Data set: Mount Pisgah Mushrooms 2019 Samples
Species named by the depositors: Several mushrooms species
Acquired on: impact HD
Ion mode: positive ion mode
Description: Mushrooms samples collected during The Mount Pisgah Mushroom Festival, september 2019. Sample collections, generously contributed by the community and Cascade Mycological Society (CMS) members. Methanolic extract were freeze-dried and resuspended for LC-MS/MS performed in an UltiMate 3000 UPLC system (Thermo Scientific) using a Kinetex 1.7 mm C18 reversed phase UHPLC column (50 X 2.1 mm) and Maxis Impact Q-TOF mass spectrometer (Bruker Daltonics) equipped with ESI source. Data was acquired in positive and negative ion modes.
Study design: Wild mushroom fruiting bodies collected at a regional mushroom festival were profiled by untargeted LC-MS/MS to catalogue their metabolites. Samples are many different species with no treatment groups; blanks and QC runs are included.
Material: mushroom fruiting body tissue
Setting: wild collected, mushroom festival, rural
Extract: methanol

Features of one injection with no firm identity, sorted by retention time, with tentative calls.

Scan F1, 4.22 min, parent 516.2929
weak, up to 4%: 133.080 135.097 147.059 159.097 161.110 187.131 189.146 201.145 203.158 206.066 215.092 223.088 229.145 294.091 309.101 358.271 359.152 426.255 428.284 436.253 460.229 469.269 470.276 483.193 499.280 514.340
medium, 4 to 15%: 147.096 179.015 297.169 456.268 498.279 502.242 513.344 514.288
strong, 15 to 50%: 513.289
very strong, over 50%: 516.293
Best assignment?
Losses from the precursor: H2O to 498.279, C4H8 to 460.229. Formula: undetermined. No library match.

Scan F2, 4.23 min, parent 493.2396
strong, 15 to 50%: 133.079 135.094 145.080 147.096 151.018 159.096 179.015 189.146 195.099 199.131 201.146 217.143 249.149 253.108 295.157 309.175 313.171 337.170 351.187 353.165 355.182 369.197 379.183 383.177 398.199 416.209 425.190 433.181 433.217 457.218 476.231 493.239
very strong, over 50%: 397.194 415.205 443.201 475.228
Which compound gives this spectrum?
Losses from the precursor: H2O to 475.228, 2 H2O to 457.218, C2H4O2 to 433.217. Formula: undetermined. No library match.

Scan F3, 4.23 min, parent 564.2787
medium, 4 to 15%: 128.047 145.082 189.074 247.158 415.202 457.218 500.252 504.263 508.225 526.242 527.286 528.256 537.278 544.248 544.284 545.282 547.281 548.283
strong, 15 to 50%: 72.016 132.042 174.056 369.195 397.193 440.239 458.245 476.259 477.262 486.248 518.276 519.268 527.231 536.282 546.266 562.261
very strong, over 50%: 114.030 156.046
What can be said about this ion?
Losses from the precursor: H2O to 546.266, CO to 536.282, 2 H2O to 528.256. Formula: undetermined. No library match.

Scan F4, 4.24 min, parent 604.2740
medium, 4 to 15%: 87.016 189.143 198.059 199.131 [C9H20NaO3+] 233.141 [C14H19NO2+•] 236.116 245.140 [C12H21O5+] 306.086 342.110 370.114 [C16H20NO9+] 383.221 396.207 433.236 480.242 498.242 508.230 510.242 515.224 [C26H36NaO9+ loss of C3H7NO2] 524.264 [C28H39NNaO7+ loss of CH4O4] 526.254 544.258 570.259 586.262 [C29H41NNaO10+ loss of H2O] 587.270 588.283 601.312 601.374 602.255
strong, 15 to 50%: 215.126 [C9H20NaO4+] 414.221 432.235 [C22H35NNaO6+] 569.259 602.296 602.326
very strong, over 50%: 568.254 604.273 [precursor]
What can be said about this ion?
Tentative composition C29H43NNaO11+. Confidence 0.53.

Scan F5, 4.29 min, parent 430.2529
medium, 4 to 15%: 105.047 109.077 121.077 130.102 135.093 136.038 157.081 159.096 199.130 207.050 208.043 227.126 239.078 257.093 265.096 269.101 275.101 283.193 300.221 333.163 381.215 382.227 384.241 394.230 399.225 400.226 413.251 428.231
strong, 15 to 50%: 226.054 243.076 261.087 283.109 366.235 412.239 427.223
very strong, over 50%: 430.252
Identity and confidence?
Losses from the precursor: 2 H2O to 394.230, CH2O2 + H2O to 366.235. Small ions: 109.077 C6H9N2+. Formula: undetermined. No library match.

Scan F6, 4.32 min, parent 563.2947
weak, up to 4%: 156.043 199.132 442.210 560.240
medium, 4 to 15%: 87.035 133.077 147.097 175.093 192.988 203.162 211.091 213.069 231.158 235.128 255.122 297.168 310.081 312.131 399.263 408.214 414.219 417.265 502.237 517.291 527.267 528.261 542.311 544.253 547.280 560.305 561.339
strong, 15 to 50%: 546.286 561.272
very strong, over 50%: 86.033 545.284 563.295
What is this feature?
Losses from the precursor: H2O to 545.284. Formula: undetermined. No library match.

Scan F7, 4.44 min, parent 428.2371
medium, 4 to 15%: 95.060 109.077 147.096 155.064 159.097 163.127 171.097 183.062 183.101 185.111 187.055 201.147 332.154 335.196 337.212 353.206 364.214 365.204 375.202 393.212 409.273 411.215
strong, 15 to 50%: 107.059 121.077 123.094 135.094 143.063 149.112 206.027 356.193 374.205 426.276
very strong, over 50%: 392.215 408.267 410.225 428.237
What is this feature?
Losses from the precursor: H2O to 410.225, 2 H2O to 392.215, 3 H2O to 374.205. Small ions: 109.077 C6H9N2+, 95.060 C5H7N2+. Formula: undetermined. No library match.

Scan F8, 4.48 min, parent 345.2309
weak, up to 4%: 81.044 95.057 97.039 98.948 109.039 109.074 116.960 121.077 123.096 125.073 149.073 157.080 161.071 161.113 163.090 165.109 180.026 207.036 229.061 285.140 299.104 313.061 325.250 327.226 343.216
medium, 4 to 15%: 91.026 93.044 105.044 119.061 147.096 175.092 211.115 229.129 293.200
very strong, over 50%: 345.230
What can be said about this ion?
Small ions: 121.077 C7H9N2+, 109.039 C5H5N2O+, 105.044 C6H5N2+, 97.039 C4H5N2O+, 93.044 C5H5N2+. Formula: undetermined. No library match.
